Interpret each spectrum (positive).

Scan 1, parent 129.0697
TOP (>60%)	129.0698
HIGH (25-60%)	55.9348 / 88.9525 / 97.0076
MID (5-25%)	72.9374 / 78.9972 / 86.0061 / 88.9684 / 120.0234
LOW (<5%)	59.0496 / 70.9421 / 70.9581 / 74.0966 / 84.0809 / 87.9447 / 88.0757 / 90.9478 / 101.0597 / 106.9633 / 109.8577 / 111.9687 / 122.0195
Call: Tentative composition C10H9+. May be an in-source fragment. It comes off at 205 s.

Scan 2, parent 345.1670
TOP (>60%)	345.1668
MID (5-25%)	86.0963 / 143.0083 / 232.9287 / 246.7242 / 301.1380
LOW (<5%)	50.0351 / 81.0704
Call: By mass alone: 86.0963 C5H12N+, 81.0704 C6H9+. It comes off at 217 s.

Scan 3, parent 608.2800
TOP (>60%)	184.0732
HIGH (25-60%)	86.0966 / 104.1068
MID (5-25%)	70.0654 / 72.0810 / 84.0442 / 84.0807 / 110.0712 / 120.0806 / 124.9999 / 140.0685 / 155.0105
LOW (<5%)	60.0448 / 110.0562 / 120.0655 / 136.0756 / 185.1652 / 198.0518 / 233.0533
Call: By mass alone: 120.0806 C8H10N+, 110.0712 C5H8N3+, 104.1068 C5H14NO+, 86.0966 C5H12N+, 84.0807 C5H10N+, 84.0442 C4H6NO+, 72.0810 C4H10N+, 70.0654 C4H8N+. It comes off at 227 s.

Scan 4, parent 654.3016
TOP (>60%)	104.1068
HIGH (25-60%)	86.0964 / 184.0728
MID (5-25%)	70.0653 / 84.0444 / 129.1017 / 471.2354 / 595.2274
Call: By mass alone: 104.1068 C5H14NO+, 86.0964 C5H12N+, 84.0444 C4H6NO+, 70.0653 C4H8N+. It comes off at 234 s.

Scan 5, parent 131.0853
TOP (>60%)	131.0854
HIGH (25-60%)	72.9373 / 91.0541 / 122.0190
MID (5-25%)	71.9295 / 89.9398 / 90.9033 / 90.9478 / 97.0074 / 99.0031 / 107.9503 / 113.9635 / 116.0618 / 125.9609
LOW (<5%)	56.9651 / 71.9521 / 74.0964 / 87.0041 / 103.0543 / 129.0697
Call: Tentative composition C10H11+. Some main peaks are unassigned, so the spectrum may be mixed. It comes off at 246 s.

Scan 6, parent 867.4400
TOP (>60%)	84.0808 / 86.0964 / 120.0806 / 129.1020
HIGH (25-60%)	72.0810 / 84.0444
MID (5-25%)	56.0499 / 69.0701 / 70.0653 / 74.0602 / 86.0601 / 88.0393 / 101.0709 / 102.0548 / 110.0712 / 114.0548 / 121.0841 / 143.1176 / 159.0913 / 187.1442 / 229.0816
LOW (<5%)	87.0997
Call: By mass alone: 159.0913 C10H11N2+, 143.1176 C7H15N2O+, 129.1020 C6H13N2O+, 120.0806 C8H10N+, 114.0548 C5H8NO2+, 110.0712 C5H8N3+, 102.0548 C4H8NO2+, 101.0709 C4H9N2O+, 88.0393 C3H6NO2+, 86.0964 C5H12N+, 86.0601 C4H8NO+, 84.0808 C5H10N+, 84.0444 C4H6NO+, 74.0602 C3H8NO+, 72.0810 C4H10N+, 70.0653 C4H8N+, 69.0701 C5H9+, 56.0499 C3H6N+. It comes off at 256 s.

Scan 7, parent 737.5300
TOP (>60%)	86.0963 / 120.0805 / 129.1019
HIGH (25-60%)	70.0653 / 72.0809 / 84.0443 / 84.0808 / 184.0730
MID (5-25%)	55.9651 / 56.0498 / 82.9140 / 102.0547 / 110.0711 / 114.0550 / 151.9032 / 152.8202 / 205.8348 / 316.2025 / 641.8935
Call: Tentative formulas, best first: C41H73N2O9+, score 0.51. Assuming C41H73N2O9+: assigned ions: 129.1019 C6H13N2O+, 120.0805 C8H10N+, 114.0550 C5H8NO2+, 102.0547 C4H8NO2+, 86.0963 C5H12N+, 84.0808 C5H10N+, 84.0443 C4H6NO+, 72.0809 C4H10N+, 70.0653 C4H8N+, 56.0498 C3H6N+. It comes off at 267 s.

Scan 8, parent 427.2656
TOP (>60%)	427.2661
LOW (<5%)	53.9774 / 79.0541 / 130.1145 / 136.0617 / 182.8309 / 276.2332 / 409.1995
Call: By mass alone: 136.0617 C5H6N5+, 79.0541 C6H7+. It comes off at 278 s.

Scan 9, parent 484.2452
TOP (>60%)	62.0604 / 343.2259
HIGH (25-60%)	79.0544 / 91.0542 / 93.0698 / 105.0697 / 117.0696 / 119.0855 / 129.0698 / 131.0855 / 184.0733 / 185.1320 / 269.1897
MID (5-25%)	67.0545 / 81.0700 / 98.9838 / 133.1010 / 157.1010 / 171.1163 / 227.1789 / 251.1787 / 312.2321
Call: Precursor loses C2H8NO4P to 343.2259. By mass alone: 171.1163 C13H15+, 157.1010 C12H13+, 133.1010 C10H13+, 131.0855 C10H11+, 129.0698 C10H9+, 119.0855 C9H11+, 117.0696 C9H9+, 105.0697 C8H9+, 93.0698 C7H9+, 91.0542 C7H7+, 81.0700 C6H9+, 79.0544 C6H7+, 67.0545 C5H7+, 62.0604 C2H8NO+. Tentative formulas, best first: C24H39NO7P+, score 0.44. It comes off at 301 s.

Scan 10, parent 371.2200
TOP (>60%)	81.0700 [C6H9+] / 339.1902 / 357.2007 / 371.2209 [C21H32NaO4+ precursor]
HIGH (25-60%)	67.0544 [C5H7+] / 71.0857 [C5H11+] / 79.0541 [C6H7+] / 93.0699 [C7H9+] / 95.0853 [C7H11+] / 109.0646 [C7H9O+] / 133.1010 [C10H13+] / 145.1012 [C11H13+] / 151.1118 [C10H15O+] / 231.0970 / 278.2173
MID (5-25%)	99.0801 [C6H11O+] / 105.0697 [C8H9+] / 107.0490 [C7H7O+] / 109.1010 [C8H13+] / 115.0391 [C5H7O3+] / 145.0649 [C10H9O+] / 321.1848
Call: Tentative composition C21H32NaO4+. Another ion of the same compound would help confirm this. It comes off at 309 s.

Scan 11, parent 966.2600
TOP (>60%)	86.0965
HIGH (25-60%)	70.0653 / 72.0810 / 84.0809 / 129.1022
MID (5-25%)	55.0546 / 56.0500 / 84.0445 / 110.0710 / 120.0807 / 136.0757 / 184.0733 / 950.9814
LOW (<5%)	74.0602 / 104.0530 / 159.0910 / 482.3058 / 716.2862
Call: By mass alone: 136.0757 C8H10NO+, 129.1022 C6H13N2O+, 120.0807 C8H10N+, 110.0710 C5H8N3+, 86.0965 C5H12N+, 84.0809 C5H10N+, 84.0445 C4H6NO+, 72.0810 C4H10N+, 70.0653 C4H8N+, 56.0500 C3H6N+, 55.0546 C4H7+. It comes off at 327 s.

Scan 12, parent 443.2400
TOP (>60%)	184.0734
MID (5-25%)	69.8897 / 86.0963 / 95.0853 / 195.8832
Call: By mass alone: 95.0853 C7H11+, 86.0963 C5H12N+. It comes off at 339 s.

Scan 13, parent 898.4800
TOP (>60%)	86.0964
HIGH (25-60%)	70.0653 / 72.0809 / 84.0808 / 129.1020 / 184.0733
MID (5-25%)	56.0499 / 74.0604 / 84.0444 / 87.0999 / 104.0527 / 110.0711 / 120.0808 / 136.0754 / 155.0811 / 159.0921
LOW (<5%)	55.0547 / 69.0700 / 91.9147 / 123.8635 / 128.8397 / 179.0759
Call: By mass alone: 159.0921 C10H11N2+, 155.0811 C7H11N2O2+, 136.0754 C8H10NO+, 129.1020 C6H13N2O+, 120.0808 C8H10N+, 110.0711 C5H8N3+, 86.0964 C5H12N+, 84.0808 C5H10N+, 84.0444 C4H6NO+, 74.0604 C3H8NO+, 72.0809 C4H10N+, 70.0653 C4H8N+, 56.0499 C3H6N+. It comes off at 339 s.

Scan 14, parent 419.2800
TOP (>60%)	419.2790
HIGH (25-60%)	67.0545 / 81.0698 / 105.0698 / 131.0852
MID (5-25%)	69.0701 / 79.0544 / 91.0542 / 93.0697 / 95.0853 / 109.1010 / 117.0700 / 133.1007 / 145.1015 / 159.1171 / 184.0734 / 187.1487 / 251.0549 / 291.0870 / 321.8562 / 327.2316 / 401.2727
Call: Tentative formulas, best first: C25H39O5+, score 0.67. Assuming C25H39O5+: fragment formulas: 327.2316 C22H31O2+, 187.1487 C14H19+, 159.1171 C12H15+, 145.1015 C11H13+, 133.1007 C10H13+, 131.0852 C10H11+, 117.0700 C9H9+, 109.1010 C8H13+, 105.0698 C8H9+, 95.0853 C7H11+, 93.0697 C7H9+, 91.0542 C7H7+, 81.0698 C6H9+, 79.0544 C6H7+, 69.0701 C5H9+, 67.0545 C5H7+. It comes off at 342 s.

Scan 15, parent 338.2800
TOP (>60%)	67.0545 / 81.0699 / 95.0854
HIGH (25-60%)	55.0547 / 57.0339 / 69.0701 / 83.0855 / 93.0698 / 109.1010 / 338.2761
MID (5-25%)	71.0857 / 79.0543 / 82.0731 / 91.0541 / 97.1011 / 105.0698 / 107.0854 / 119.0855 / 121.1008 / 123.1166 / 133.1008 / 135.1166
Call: Tentative formulas, best first: C19H36N3O2+, score 0.51. The first would be C19H35N3O2 as [M+H]+. Assuming C19H36N3O2+: main product ions: 135.1166 C10H15+, 133.1008 C10H13+, 123.1166 C9H15+, 121.1008 C9H13+, 119.0855 C9H11+, 109.1010 C8H13+, 107.0854 C8H11+, 105.0698 C8H9+, 97.1011 C7H13+, 95.0854 C7H11+, 93.0698 C7H9+, 91.0541 C7H7+, 83.0855 C6H11+, 81.0699 C6H9+, 79.0543 C6H7+, 71.0857 C5H11+, 69.0701 C5H9+, 67.0545 C5H7+, 57.0339 C3H5O+, 55.0547 C4H7+. It comes off at 343 s.

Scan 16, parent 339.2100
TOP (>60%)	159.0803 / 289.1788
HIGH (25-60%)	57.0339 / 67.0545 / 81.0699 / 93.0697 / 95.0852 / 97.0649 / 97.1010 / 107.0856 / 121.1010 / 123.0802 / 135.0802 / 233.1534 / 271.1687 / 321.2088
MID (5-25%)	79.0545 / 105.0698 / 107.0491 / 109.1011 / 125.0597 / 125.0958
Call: By mass alone: 135.0802 C9H11O+, 125.0958 C8H13O+, 125.0597 C7H9O2+, 123.0802 C8H11O+, 121.1010 C9H13+, 109.1011 C8H13+, 107.0856 C8H11+, 107.0491 C7H7O+, 105.0698 C8H9+, 97.1010 C7H13+, 97.0649 C6H9O+, 95.0852 C7H11+, 93.0697 C7H9+, 81.0699 C6H9+, 79.0545 C6H7+, 67.0545 C5H7+, 57.0339 C3H5O+. It comes off at 345 s.

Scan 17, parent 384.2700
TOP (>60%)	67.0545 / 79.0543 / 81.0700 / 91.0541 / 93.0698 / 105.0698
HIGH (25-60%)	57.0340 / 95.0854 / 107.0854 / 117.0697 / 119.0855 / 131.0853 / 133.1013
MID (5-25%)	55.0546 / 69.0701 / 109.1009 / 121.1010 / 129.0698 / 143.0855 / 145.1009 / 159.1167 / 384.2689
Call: By mass alone: 159.1167 C12H15+, 145.1009 C11H13+, 143.0855 C11H11+, 133.1013 C10H13+, 131.0853 C10H11+, 129.0698 C10H9+, 121.1010 C9H13+, 119.0855 C9H11+, 117.0697 C9H9+, 109.1009 C8H13+, 107.0854 C8H11+, 105.0698 C8H9+, 95.0854 C7H11+, 93.0698 C7H9+, 91.0541 C7H7+, 81.0700 C6H9+, 79.0543 C6H7+, 69.0701 C5H9+, 67.0545 C5H7+, 57.0340 C3H5O+, 55.0546 C4H7+. It comes off at 355 s.

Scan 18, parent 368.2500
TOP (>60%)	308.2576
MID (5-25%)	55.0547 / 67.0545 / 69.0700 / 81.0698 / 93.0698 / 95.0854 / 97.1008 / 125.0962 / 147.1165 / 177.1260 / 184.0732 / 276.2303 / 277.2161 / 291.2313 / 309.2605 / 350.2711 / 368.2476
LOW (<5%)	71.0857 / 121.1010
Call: By mass alone: 147.1165 C11H15+, 125.0962 C8H13O+, 97.1008 C7H13+, 95.0854 C7H11+, 93.0698 C7H9+, 81.0698 C6H9+, 69.0700 C5H9+, 67.0545 C5H7+, 55.0547 C4H7+. It comes off at 361 s.

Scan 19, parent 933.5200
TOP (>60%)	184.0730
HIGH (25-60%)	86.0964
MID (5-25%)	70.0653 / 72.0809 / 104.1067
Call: By mass alone: 104.1067 C5H14NO+, 86.0964 C5H12N+, 72.0809 C4H10N+, 70.0653 C4H8N+. It comes off at 365 s.

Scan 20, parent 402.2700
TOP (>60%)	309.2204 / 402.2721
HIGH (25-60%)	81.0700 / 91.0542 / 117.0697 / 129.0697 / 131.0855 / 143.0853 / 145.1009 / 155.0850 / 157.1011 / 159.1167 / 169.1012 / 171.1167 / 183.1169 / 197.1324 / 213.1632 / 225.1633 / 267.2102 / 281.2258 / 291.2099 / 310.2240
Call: By mass alone: 171.1167 C13H15+, 169.1012 C13H13+, 159.1167 C12H15+, 157.1011 C12H13+, 155.0850 C12H11+, 145.1009 C11H13+, 143.0853 C11H11+, 131.0855 C10H11+, 129.0697 C10H9+, 117.0697 C9H9+, 91.0542 C7H7+, 81.0700 C6H9+. It comes off at 370 s.

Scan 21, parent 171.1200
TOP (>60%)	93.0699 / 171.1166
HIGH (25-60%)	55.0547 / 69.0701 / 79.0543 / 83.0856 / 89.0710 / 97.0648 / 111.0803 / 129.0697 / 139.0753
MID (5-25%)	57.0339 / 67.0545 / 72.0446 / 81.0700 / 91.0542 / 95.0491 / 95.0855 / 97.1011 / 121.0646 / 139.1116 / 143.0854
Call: By mass alone: 97.1011 C7H13+, 95.0855 C7H11+, 89.0710 C3H9N2O+, 83.0856 C6H11+, 81.0700 C6H9+, 69.0701 C5H9+, 67.0545 C5H7+, 55.0547 C4H7+. It comes off at 394 s.

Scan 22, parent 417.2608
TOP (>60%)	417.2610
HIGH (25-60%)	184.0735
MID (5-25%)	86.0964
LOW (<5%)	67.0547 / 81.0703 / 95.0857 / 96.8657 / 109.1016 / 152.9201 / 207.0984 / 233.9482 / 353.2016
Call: By mass alone: 109.1016 C8H13+, 95.0857 C7H11+, 86.0964 C5H12N+, 81.0703 C6H9+, 67.0547 C5H7+. It comes off at 409 s.

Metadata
Source: Mus musculus
Mass spectrometer: Q Exactive
Preparation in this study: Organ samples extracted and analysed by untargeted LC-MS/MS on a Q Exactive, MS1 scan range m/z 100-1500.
Sample metadata: sex: female; material: heart
Data set: ABX 3D Mouse Plates 22-28
Accession: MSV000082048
